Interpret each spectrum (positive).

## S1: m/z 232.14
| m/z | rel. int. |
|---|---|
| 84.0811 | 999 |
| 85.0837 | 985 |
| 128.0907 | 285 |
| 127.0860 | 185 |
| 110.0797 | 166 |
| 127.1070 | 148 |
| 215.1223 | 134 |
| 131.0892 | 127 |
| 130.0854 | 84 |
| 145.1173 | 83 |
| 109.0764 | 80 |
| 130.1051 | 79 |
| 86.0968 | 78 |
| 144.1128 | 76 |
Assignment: Small ions: 144.1128 C6H14N3O+. RT 701 s.

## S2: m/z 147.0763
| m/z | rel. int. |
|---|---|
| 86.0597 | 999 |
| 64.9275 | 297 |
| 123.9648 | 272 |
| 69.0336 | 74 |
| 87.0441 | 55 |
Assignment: Small ions: 87.0441 C4H7O2+, 86.0597 C4H8NO+, 69.0336 C4H5O+. RT 632 s.

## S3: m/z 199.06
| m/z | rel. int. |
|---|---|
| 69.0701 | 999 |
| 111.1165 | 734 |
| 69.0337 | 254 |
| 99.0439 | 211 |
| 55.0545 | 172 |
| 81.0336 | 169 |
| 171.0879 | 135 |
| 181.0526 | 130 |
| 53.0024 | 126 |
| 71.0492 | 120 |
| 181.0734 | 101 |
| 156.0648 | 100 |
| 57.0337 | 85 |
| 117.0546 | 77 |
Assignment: Small ions: 117.0546 C5H9O3+, 99.0439 C5H7O2+, 81.0336 C5H5O+, 71.0492 C4H7O+, 69.0701 C5H9+, 69.0337 C4H5O+, 57.0337 C3H5O+, 55.0545 C4H7+. RT 631 s.

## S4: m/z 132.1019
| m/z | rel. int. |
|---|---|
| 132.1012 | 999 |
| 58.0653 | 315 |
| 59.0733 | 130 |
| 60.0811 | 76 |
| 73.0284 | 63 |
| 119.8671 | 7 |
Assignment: Small ions: 73.0284 C3H5O2+, 60.0811 C3H10N+, 58.0653 C3H8N+. RT 656 s.

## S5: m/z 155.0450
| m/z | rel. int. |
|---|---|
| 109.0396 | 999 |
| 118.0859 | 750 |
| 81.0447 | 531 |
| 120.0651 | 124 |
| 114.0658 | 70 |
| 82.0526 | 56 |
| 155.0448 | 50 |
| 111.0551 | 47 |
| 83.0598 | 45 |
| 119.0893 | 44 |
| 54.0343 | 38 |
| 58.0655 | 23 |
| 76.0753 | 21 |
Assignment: Small ions: 109.0396 C5H5N2O+, 81.0447 C4H5N2+. RT 596 s.

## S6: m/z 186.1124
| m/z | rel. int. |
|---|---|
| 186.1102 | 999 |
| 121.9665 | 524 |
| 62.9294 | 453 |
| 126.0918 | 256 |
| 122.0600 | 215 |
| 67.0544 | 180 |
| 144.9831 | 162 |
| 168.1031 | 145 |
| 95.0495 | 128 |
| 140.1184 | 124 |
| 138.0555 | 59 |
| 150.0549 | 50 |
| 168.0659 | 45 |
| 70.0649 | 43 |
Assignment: Small ions: 140.1184 C7H14N3+, 126.0918 C7H12NO+, 95.0495 C6H7O+, 70.0649 C4H8N+, 67.0544 C5H7+. RT 586 s.

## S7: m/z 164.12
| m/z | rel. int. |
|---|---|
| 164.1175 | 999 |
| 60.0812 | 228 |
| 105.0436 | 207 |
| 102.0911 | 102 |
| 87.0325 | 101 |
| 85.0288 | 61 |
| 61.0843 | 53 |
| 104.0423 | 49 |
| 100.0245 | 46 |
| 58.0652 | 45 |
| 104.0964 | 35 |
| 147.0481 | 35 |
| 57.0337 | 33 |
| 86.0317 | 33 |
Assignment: Small ions: 60.0812 C3H10N+, 58.0652 C3H8N+. RT 663 s.

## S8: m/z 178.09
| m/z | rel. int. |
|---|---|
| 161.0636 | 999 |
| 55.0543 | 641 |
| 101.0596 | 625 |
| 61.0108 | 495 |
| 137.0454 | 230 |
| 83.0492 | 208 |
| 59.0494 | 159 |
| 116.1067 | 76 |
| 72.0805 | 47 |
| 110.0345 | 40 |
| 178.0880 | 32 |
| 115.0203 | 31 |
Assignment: Small ions: 116.1067 C6H14NO+, 101.0596 C5H9O2+, 59.0494 C3H7O+, 55.0543 C4H7+. RT 586 s.

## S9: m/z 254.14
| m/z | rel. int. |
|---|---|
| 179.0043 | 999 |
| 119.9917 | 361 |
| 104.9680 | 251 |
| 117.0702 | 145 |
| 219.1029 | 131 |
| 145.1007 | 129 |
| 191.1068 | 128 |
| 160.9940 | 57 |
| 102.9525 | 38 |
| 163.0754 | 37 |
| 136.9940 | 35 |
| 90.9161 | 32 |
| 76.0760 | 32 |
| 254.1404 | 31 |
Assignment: Small ions: 117.0702 C9H9+. RT 588 s.

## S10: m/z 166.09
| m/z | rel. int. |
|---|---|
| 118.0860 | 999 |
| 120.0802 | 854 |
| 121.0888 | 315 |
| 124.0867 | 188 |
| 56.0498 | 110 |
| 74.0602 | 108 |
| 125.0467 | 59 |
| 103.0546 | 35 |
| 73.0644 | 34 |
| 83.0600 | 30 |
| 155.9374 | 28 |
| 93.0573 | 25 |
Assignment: Small ions: 118.0860 C5H12NO2+, 74.0602 C3H8NO+. RT 603 s.

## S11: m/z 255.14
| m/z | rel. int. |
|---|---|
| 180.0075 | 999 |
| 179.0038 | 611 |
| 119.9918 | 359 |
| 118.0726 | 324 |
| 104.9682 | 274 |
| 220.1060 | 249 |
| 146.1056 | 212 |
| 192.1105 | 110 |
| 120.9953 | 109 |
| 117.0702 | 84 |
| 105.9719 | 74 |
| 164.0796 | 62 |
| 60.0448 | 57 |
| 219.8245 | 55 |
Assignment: Small ions: 117.0702 C9H9+. RT 588 s.

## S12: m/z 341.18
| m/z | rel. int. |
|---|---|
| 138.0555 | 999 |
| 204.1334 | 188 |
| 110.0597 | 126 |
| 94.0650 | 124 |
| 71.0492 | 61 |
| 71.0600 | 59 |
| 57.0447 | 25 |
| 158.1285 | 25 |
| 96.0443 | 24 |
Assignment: Small ions: 138.0555 C7H8NO2+, 110.0597 C6H8NO+, 94.0650 C6H8N+, 71.0600 C3H7N2+, 71.0492 C4H7O+. RT 610 s.

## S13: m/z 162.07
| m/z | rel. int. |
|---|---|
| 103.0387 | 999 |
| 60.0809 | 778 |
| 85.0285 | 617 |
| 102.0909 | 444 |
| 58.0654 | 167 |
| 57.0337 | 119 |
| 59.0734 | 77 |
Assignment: Small ions: 102.0909 C5H12NO+, 60.0809 C3H10N+, 58.0654 C3H8N+, 57.0337 C3H5O+. RT 667 s.

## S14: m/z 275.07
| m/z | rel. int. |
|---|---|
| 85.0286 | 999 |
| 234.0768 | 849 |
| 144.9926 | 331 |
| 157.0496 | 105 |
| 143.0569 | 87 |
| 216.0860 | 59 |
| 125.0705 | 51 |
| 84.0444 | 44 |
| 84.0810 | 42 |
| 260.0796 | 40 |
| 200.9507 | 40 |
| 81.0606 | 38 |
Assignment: Small ions: 157.0496 C7H9O4+, 125.0705 C6H9N2O+, 85.0286 C4H5O2+. RT 586 s.

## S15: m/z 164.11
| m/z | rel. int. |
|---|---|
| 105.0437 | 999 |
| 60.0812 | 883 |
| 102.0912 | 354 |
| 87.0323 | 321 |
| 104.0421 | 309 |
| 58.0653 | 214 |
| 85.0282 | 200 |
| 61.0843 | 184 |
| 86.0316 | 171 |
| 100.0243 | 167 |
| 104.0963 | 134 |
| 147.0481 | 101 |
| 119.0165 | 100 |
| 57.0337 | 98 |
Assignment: Small ions: 102.0912 C5H12NO+, 60.0812 C3H10N+, 58.0653 C3H8N+. RT 666 s.

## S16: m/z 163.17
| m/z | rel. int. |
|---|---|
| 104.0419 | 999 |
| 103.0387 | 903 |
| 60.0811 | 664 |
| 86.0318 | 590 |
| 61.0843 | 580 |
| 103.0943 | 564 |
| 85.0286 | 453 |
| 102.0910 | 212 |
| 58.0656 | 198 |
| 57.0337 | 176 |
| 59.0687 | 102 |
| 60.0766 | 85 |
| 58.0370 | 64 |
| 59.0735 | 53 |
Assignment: No annotation. RT 667 s.

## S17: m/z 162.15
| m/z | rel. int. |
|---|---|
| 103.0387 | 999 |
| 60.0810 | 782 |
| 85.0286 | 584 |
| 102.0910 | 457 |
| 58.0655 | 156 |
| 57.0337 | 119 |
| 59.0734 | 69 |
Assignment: Small ions: 102.0910 C5H12NO+, 60.0810 C3H10N+, 58.0655 C3H8N+. RT 667 s.

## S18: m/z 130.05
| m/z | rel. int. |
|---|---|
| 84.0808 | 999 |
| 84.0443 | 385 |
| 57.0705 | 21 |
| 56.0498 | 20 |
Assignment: Small ions: 84.0443 C4H6NO+. Possible markers: 84.0443 (glutamate or glutamine fragment). RT 588 s.

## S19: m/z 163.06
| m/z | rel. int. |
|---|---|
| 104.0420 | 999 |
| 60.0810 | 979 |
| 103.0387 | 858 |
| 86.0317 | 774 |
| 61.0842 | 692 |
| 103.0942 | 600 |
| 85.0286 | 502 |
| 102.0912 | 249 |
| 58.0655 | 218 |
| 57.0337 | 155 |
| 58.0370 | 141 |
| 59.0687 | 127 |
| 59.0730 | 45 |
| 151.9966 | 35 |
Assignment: Small ions: 103.0387 C4H7O3+, 85.0286 C4H5O2+, 58.0655 C3H8N+, 57.0337 C3H5O+. Possible markers: 85.0286 (the acylcarnitine marker). RT 669 s.

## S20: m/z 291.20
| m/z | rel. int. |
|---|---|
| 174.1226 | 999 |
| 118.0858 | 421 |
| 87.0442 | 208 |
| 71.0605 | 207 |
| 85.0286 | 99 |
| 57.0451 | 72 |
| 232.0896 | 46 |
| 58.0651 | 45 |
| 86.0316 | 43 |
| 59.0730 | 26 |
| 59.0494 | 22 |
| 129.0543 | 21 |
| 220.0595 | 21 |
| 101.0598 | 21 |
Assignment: Small ions: 87.0442 C4H7O2+, 85.0286 C4H5O2+, 71.0605 C3H7N2+, 57.0451 C2H5N2+. RT 600 s.

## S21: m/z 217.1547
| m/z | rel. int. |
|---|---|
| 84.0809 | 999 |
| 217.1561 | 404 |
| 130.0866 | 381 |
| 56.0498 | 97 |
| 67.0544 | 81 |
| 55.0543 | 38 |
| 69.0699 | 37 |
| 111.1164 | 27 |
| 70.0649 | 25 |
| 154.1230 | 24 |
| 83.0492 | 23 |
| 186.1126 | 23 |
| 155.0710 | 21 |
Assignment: Small ions: 130.0866 C6H12NO2+, 84.0809 C5H10N+, 67.0544 C5H7+, 56.0498 C3H6N+. Possible markers: 84.0809 (lysine or pipecolate immonium). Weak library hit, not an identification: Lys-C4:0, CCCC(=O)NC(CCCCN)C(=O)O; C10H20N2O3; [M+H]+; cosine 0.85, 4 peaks. RT 685 s.

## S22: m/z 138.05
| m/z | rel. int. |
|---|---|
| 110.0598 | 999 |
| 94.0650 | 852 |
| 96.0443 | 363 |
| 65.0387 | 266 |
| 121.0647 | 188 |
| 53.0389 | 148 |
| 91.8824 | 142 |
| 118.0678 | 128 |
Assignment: Small ions: 65.0387 C5H5+. RT 682 s.

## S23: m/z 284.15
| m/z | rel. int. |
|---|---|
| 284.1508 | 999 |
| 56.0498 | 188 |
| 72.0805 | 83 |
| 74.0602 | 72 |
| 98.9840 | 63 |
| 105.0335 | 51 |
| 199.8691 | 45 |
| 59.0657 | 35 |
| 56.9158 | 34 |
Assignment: Small ions: 74.0602 C3H8NO+, 72.0805 C4H10N+, 56.0498 C3H6N+. RT 620 s.

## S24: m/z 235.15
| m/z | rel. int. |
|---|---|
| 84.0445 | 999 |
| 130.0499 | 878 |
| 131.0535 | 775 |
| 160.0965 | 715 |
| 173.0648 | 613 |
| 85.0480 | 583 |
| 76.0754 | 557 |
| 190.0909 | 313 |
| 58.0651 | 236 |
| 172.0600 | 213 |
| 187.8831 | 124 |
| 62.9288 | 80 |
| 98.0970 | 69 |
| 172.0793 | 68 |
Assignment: No confident match or formula. RT 586 s.

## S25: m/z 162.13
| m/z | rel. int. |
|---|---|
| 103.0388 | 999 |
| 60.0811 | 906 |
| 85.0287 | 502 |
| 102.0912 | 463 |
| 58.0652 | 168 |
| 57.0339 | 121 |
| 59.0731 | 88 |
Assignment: Small ions: 60.0811 C3H10N+, 58.0652 C3H8N+. RT 667 s.

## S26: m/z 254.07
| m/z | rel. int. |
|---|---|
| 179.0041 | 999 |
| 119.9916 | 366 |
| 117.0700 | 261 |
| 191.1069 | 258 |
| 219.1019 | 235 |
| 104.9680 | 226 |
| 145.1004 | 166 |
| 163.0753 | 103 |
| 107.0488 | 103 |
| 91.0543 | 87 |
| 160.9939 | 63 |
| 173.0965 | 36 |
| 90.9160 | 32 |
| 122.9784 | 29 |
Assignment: Small ions: 117.0700 C9H9+, 107.0488 C7H7O+, 91.0543 C7H7+. RT 582 s.

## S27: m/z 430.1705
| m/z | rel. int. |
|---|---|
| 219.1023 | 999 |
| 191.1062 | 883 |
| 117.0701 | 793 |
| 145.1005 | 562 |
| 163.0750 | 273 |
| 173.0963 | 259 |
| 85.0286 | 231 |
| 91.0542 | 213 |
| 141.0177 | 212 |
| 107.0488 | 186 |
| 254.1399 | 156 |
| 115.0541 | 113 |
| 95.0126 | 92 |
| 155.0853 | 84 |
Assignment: Small ions: 155.0853 C12H11+, 117.0701 C9H9+, 115.0541 C9H7+, 107.0488 C7H7O+, 95.0126 C5H3O2+, 91.0542 C7H7+, 85.0286 C4H5O2+. Possible markers: 91.0542 (benzyl or tropylium). RT 584 s.

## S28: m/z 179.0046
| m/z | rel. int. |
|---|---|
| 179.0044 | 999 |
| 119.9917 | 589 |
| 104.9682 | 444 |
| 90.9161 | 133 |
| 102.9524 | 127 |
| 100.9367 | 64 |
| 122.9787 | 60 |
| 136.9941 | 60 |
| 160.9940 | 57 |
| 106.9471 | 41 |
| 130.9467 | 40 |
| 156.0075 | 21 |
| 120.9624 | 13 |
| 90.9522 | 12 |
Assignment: Likely inorganic or metal-containing ion. Estimated probability 0.80. RT 587 s.

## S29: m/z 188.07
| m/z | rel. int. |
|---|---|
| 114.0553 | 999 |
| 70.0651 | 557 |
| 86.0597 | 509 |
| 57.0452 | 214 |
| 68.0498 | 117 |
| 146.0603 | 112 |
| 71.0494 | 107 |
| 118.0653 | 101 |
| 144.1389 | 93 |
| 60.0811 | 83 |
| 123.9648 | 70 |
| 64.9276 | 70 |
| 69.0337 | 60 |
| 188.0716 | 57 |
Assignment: Small ions: 118.0653 C8H8N+, 114.0553 C5H8NO2+, 71.0494 C4H7O+, 70.0651 C4H8N+, 69.0337 C4H5O+, 68.0498 C4H6N+, 60.0811 C3H10N+, 57.0452 C2H5N2+. Possible markers: 70.0651 (proline immonium). RT 632 s.

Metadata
Source: Homo sapiens
Mass spectrometer: Q Exactive
Run details: clinical group: resistant hypertension patients; smoking: NonSmoker; material: urine; extract: chloroform/methanol/water (1:3:1); method: pHILIC, Q Exactive, positive mode MS/MS
Title: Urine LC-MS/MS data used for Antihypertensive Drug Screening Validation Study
